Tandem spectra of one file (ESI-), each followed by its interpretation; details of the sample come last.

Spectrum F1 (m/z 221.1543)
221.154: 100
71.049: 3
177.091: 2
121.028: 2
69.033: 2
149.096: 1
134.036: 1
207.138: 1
Ion formula probably C14H21O2-. This scan alone may not settle the call. The spectrum may be mixed. Retention time: 1.2 min. CE 21.5.

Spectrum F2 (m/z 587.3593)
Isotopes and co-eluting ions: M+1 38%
293.176: 100 [C17H25O4-]
236.105: 37 [C13H16O4-•]
221.154: 19 [C14H21O2-]
Ion formula probably C34H51O8-. Confidence 0.77. Retention time: 1.2 min. CE 21.5.

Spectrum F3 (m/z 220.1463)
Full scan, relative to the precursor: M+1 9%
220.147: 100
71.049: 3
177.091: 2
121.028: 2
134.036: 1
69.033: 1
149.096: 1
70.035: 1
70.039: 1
Ranked ion formulas (unconfirmed): C12H18N3O- (84% of fragment height). The first would be C12H19N3O as [M-H]-. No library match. Retention time: 1.2 min. CE 21.5.

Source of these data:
Source: Solanum lycopersicum
Mass spectrometer: Thermo Q Exactive Plus Orbitrap
Material: roots
Treatment: hypoxia (48 h waterlogging)
Method: C30 reversed phase, negative mode
Extract: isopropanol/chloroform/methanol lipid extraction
Strain: Moneymaker
Run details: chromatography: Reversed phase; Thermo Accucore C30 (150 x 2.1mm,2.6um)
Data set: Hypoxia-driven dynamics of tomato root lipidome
